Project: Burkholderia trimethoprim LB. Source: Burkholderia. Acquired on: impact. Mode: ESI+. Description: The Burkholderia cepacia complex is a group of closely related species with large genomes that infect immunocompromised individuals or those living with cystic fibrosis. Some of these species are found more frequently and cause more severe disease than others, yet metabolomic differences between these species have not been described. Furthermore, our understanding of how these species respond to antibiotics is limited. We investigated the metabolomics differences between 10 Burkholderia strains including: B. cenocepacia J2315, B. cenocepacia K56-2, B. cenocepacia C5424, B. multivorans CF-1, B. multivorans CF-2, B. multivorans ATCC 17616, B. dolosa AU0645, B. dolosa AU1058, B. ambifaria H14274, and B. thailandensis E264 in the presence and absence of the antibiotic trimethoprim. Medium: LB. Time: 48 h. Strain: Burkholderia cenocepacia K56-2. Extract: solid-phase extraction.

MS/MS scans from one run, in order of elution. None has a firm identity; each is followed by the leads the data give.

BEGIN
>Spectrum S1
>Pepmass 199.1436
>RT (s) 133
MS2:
70.0649  112 = C4H8N+; 72.0801  53 = C4H10N+; 95.0600  72 = C5H7N2+; 123.0917  157 = C7H11N2+
131.0812  58 = C5H11N2O2+; 137.1078  87 = C8H13N2+; 139.0868  78 = C7H11N2O+; 140.0939  79
154.0710  139; 157.0974  61 = C7H13N2O2+; 169.1342  59 = C9H17N2O+; 181.0759  86
197.1284  451; 199.1439  999 = C10H19N2O2+ precursor
END
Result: C10H19N2O2+; most likely C10H18N2O2 as [M+H]+. No structure assigned.
Ranked candidates for C10H18N2O2 [M+H]+: Cc1c(C(C)C)n(O)c(C(C)C)[n+]1[O-]: 0.06 | CC1CC(=NO)C(C(C)C)CC1=NO: 0.04 | not listed: 0.90

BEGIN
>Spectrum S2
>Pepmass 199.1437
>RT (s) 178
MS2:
70.0648  35 = C4H8N+; 95.0599  85 = C5H7N2+; 96.0803  34 = C6H10N+; 109.0758  32 = C6H9N2+
123.0914  130 = C7H11N2+; 127.0861  42 = C6H11N2O+; 131.0815  55 = C5H11N2O2+; 137.1075  76 = C8H13N2+
139.0862  47 = C7H11N2O+; 140.0940  68; 157.0971  72 = C7H13N2O2+; 163.1223  85 = C10H15N2+
197.1275  207; 199.1436  999 = C10H19N2O2+ precursor
END
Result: Tentative composition C10H19N2O2+.

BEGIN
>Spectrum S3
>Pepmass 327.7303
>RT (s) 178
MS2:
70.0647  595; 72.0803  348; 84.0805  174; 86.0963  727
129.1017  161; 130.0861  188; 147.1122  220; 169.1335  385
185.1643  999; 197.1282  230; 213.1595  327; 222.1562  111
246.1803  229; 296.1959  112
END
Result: By mass alone: 86.0963 C5H12N+, 84.0805 C5H10N+, 72.0803 C4H10N+, 70.0647 C4H8N+.

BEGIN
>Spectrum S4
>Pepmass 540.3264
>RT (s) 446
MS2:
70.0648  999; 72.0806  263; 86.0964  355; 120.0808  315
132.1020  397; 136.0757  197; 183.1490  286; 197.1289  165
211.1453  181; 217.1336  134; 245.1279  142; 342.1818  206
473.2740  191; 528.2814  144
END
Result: By mass alone: 132.1020 C6H14NO2+, 120.0808 C8H10N+, 86.0964 C5H12N+, 72.0806 C4H10N+, 70.0648 C4H8N+.

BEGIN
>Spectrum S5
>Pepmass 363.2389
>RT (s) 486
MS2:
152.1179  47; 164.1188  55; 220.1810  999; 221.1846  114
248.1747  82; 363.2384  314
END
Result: Ranked ion formulas (unconfirmed): C19H31N4O3+, score 0.49.

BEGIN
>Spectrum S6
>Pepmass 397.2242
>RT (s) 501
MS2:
152.1188  49 = C8H14N3+; 162.1029  64 = C9H12N3+; 163.1100  55; 254.1656  999 = C16H20N3+
255.1693  188; 282.1610  160; 397.2241  445 = C22H29N4O3+ precursor
END
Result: C22H29N4O3+; most likely C22H28N4O3 as [M+H]+. No structure assigned. Likely class: Carboxylic acids and derivatives.

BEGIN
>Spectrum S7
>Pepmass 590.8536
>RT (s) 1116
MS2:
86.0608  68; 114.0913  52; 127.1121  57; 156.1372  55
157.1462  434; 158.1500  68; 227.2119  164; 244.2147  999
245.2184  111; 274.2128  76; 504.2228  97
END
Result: By mass alone: 127.1121 C8H15O+, 86.0608 C4H8NO+.
